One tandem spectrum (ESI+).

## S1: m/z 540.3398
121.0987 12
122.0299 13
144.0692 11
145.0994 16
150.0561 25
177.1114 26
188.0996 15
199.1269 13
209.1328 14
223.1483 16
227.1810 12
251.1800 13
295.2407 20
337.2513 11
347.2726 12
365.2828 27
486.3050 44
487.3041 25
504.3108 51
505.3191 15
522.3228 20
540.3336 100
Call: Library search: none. No confident formula. Losses from the precursor: 3 H2O to 486.3050. tR 4.7 min.

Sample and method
Sample origin: Homo sapiens
MS platform: maXis
Study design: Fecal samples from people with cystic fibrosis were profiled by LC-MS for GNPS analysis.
Run details: clinical group: cystic fibrosis; material: feces
Project: CF Fecal study
Tags: cystic fibrosis, fecal
Repository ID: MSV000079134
